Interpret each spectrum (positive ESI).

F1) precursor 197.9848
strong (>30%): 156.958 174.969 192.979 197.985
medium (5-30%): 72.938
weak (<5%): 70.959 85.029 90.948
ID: Reads as inorganic or metal-containing ion. Elutes at 1.6 min.

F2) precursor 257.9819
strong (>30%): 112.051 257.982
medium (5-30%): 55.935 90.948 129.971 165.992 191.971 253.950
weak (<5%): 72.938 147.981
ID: Reads as inorganic or metal-containing ion. Elutes at 1.6 min.

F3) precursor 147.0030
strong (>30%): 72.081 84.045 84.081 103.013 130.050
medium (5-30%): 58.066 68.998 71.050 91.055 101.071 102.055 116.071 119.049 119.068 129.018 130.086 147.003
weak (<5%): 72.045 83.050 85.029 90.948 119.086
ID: Neutral losses: CO2 to 103.013. Elutes at 1.6 min.

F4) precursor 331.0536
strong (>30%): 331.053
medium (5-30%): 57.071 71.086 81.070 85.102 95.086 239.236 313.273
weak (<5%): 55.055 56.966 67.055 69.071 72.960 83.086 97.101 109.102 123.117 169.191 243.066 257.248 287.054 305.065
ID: Composition C10H16KN2O8+; not identified further. Class: Carboxylic acids and derivatives. This ion alone may not settle the call. Elutes at 1.7 min.
Annotated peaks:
- 55.055: C4H7+
- 57.071: C4H9+
- 67.055: C5H7+
- 69.071: C5H9+
- 71.086: C5H11+
- 81.070: C6H9+
- 83.086: C6H11+
- 85.102: C6H13+
- 95.086: C7H11+
- 97.101: C7H13+
- 109.102: C8H13+
- 331.053: precursor

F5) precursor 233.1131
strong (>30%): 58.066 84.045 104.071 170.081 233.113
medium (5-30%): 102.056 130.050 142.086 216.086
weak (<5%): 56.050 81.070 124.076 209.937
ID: Likely gamma-Glutamyl-2-aminobutyric acid, CCC(NC(=O)CCC(N)C(=O)O)C(=O)O (C9H16N2O5, [M+H]+). Class: Carboxylic acids and derivatives. Elutes at 1.7 min.
Structure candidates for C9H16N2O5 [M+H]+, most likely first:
- 0.83 gamma-Glutamyl-2-aminobutyric acid, CCC(NC(=O)CCC(N)C(=O)O)C(=O)O
- 0.17 other
Annotated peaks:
- 58.066: C3H8N+
- 81.070: C6H9+
- 84.045: C4H6NO+
- 102.056: C4H8NO2+
- 104.071: C4H10NO2+
- 130.050: C5H8NO3+
- 142.086: C7H12NO2+ loss of C2H5NO3
- 170.081: C8H12NO3+ loss of CH5NO2
- 216.086: C9H14NO5+ loss of NH3
- 233.113: precursor

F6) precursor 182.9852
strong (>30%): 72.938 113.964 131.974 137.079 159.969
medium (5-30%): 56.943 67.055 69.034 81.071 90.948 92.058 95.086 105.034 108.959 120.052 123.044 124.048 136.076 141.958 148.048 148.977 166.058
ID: Reads as inorganic or metal-containing ion. Elutes at 1.7 min.

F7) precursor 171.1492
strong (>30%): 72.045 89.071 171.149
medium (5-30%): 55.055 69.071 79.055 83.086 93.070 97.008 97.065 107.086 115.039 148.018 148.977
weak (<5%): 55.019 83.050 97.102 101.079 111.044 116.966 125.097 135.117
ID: Likely formula C9H18N2O ([M+H]+, ion C9H19N2O+). Elutes at 1.7 min.
Structure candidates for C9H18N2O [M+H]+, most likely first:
- 0.48 3-Cyclohexyl-1,1-dimethylurea, CN(C)C(=O)NC1CCCCC1
- 0.52 other
Annotated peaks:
- 55.019: C3H3O+
- 55.055: C4H7+
- 69.071: C5H9+
- 72.045: C3H6NO+ loss of C6H13N
- 79.055: C6H7+ loss of C3H12N2O
- 83.050: C5H7O+ loss of C4H12N2
- 83.086: C6H11+ loss of C3H8N2O
- 89.071: C3H9N2O+ loss of C6H10
- 93.070: C7H9+ loss of C2H10N2O
- 97.065: C6H9O+ loss of C3H10N2
- 97.102: C7H13+ loss of C2H6N2O
- 107.086: C8H11+ loss of CH8N2O
- 125.097: C8H13O+ loss of CH6N2
- 171.149: precursor

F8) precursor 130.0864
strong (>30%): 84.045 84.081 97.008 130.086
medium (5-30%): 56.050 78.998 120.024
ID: Composition C6H12NO2+; not identified further. Elutes at 1.7 min.
Structure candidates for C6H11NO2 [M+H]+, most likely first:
- 0.29 Pipecolic acid, O=C(O)C1CCCCN1
- 0.04 2-iminohexanoic acid, CCCCC(=N)C(=O)O
- 0.03 2-imino-3-methylpentanoic acid, CCC(C)C(=N)C(=O)O
- 0.64 other
Annotated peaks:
- 56.050: C3H6N+ loss of C3H6O2
- 84.045: C4H6NO+ loss of C2H6O
- 84.081: C5H10N+ loss of CH2O2
- 130.086: precursor

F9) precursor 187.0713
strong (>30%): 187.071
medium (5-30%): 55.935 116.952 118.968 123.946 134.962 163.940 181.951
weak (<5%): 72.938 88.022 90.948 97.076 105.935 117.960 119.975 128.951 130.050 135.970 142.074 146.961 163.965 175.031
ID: Tentative composition C7H11N2O4+. This spectrum alone may not be enough to confirm it. Elutes at 1.7 min.

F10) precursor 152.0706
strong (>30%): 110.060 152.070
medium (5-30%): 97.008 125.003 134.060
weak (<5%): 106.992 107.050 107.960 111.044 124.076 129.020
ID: [M+H]+ of C8H9NO2; probably Acetaminophen, CC(=O)Nc1ccc(O)cc1 or a near isomer. Elutes at 1.7 min.
Structure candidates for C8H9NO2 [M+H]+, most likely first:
- 0.41 Acetaminophen, CC(=O)Nc1ccc(O)cc1
- 0.59 other
Annotated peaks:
- 107.050: C7H7O+ loss of CH3NO
- 110.060: C6H8NO+ loss of C2H2O
- 111.044: C6H7O2+ loss of C2H3N
- 124.076: C7H10NO+ loss of CO
- 134.060: C8H8NO+ loss of H2O
- 152.070: precursor

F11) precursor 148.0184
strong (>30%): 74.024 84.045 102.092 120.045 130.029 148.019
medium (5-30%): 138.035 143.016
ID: By mass alone: 84.045 C4H6NO+, 74.024 C2H4NO2+. Elutes at 1.7 min.

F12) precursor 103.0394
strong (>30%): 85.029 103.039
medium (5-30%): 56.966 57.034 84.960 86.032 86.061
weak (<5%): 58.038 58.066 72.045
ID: Tentative composition C4H7O3+. Elutes at 1.7 min.
Annotated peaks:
- 57.034: C3H5O+ loss of CH2O2
- 85.029: C4H5O2+ loss of H2O
- 103.039: precursor

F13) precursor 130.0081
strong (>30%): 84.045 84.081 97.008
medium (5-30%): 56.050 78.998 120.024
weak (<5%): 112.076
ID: Reads as aluminium adduct ion (AlC3H5NO3+). Elutes at 1.7 min.

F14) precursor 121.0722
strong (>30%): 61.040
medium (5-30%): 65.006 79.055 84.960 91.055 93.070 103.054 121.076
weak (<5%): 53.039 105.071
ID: The ion at 61.040 would be the monomer if this is a proton-bound dimer. Elutes at 1.7 min.

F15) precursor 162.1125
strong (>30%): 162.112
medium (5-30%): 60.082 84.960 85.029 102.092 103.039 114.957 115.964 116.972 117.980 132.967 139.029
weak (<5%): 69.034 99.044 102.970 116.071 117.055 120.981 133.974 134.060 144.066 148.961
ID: Composition C7H16NO3+; not identified further. This scan alone may not settle the call. Elutes at 1.8 min.

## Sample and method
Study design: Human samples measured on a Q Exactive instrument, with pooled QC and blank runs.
Method: Q Exactive
Run type: pooled QC
Data set: data grenoble-08-06-2020-blabla
